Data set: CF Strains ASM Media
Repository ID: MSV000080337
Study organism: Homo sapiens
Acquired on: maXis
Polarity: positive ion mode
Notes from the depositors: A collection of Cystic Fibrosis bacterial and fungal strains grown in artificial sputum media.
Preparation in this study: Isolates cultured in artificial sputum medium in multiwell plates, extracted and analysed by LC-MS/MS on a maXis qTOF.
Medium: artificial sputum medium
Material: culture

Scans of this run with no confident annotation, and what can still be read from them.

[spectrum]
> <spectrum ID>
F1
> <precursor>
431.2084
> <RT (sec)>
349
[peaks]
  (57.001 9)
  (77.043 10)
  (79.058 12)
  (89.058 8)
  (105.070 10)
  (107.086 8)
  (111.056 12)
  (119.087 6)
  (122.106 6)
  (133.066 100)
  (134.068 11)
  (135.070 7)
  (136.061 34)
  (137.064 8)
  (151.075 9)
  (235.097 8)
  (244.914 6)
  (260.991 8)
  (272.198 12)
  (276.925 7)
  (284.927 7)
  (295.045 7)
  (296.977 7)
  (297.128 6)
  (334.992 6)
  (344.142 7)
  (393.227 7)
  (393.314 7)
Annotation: Ion formula C24H31O7+; adduct and structure open. A better scan would help confirm this.
Peak assignments: m/z 105.070 C8H9+; m/z 107.086 C8H11+; m/z 133.066 C9H9O+; m/z 151.075 C9H11O2+; m/z 235.097 C13H15O4+; m/z 297.128 C22H17O+

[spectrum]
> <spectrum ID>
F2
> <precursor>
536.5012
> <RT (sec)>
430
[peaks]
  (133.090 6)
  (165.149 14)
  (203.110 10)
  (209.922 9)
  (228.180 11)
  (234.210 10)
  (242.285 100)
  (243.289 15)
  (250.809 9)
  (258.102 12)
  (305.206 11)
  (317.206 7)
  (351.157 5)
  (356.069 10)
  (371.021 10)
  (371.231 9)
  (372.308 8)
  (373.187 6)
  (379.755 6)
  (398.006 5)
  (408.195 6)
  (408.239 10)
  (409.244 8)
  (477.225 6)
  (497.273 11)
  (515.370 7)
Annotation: Tentative composition C34H66NO3+. A better scan would help confirm this.

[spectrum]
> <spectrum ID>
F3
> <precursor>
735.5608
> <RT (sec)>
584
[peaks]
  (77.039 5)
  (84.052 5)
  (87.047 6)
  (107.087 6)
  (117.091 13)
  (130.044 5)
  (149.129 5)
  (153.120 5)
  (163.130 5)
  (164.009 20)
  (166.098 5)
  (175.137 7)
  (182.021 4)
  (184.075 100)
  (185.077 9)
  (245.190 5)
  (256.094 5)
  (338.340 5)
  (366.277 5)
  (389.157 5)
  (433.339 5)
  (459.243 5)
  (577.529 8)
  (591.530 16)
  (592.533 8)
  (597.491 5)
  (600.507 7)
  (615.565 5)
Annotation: Small ions: 107.087 C8H11+, 77.039 C6H5+.

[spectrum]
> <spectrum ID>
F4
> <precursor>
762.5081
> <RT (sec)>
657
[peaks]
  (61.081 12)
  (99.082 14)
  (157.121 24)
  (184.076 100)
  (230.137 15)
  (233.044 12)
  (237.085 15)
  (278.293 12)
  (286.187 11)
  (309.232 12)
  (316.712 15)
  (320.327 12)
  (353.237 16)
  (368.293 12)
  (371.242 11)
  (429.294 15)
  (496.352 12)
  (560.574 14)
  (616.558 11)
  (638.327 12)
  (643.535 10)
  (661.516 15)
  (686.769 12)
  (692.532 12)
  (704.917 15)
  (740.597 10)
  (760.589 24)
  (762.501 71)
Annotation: Tentative composition C43H73NO8P+.

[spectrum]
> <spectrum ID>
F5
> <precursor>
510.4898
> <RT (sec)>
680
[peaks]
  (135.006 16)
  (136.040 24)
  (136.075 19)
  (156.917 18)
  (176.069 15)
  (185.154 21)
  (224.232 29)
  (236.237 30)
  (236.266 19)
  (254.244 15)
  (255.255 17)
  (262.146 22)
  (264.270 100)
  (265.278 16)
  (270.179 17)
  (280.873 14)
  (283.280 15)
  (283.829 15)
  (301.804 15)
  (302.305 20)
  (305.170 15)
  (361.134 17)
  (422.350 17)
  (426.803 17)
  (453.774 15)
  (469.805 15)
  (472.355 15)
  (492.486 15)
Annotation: Tentatively the lipid Cer 32:1;O2 (C32H63NO3, [M+H]+). Much of the strong signal is not assigned to this ion.

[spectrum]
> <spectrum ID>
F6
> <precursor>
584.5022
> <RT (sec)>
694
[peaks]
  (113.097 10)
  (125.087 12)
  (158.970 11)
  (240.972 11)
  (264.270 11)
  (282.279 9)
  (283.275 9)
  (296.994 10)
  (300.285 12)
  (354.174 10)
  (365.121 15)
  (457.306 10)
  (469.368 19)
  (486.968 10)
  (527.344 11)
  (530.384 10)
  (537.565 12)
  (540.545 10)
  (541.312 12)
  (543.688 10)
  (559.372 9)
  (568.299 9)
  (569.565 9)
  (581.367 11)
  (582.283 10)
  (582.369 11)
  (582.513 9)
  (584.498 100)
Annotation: Tentative composition C36H67NNaO3+. Another ion of the same compound would help confirm this.
